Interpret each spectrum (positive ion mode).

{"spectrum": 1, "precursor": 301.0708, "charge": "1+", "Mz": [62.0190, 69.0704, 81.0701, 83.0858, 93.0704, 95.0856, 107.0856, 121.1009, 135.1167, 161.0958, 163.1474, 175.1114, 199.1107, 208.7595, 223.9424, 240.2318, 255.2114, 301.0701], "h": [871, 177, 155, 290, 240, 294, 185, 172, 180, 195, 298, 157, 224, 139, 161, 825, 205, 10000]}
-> Small ions: 95.0856 C7H11+, 93.0704 C7H9+, 83.0858 C6H11+, 81.0701 C6H9+, 69.0704 C5H9+. tR 3.8 min.

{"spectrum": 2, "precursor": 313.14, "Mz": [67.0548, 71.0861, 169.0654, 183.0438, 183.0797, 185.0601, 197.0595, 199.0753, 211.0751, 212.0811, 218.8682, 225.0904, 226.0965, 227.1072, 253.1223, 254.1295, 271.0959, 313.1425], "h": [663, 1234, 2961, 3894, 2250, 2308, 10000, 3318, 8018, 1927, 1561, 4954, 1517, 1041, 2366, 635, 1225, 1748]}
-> Small ions: 71.0861 C5H11+, 67.0548 C5H7+. tR 4.0 min.

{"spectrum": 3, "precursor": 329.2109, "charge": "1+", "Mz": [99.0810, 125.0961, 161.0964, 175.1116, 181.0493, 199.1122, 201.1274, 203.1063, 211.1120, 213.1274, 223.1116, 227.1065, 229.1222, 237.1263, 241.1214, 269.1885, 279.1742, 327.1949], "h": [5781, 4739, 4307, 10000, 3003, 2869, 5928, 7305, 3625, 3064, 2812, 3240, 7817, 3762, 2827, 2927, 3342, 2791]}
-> Small ions: 125.0961 C8H13O+, 99.0810 C6H11O+. tR 3.8 min.

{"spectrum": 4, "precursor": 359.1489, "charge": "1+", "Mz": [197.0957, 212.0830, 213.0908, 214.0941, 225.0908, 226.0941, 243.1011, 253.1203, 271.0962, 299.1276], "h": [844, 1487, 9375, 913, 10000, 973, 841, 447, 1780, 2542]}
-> Unknown. tR 3.9 min.

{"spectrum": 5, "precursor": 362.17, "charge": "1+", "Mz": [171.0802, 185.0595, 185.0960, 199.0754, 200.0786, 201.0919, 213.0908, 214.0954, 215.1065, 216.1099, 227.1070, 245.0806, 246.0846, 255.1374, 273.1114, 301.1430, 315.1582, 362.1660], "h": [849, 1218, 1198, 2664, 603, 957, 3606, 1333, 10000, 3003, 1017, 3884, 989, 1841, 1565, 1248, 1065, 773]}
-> Unknown. tR 4.1 min.

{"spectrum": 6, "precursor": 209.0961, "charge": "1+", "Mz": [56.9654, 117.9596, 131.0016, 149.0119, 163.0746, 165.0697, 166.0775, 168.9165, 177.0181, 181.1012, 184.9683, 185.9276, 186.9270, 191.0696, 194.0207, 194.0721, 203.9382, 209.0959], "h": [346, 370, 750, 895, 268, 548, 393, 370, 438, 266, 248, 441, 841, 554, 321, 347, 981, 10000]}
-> No confident match or formula. tR 3.8 min.

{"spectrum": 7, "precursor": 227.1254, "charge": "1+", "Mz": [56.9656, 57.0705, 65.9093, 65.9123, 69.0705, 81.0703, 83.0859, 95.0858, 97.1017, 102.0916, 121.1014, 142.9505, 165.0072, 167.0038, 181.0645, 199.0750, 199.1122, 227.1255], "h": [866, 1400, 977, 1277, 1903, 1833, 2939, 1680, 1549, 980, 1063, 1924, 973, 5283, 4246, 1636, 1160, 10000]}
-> Small ions: 102.0916 C5H12NO+, 97.1017 C7H13+, 83.0859 C6H11+, 69.0705 C5H9+. tR 3.5 min.

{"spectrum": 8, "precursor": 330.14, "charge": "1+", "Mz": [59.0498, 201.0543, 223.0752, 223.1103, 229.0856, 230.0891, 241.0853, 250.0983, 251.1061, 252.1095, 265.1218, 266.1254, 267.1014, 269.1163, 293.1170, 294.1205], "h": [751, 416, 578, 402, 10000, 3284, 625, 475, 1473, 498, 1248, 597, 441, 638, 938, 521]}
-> Reads as calcium adduct ion (CaC14H28NO3S+). (p = 0.59). tR 4.0 min.

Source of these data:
Sample origin: Euphorbiaceae
Acquired on: Q-Exactive Plus
Preparation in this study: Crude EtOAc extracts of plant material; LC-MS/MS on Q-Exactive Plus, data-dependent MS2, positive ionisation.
Sample metadata: method: Q-Exactive Plus, ddMS2, positive mode; extract: ethyl acetate; setting: New Caledonia; material: plant crude extract
Title: New Caledonian Euphorbiaceae part2
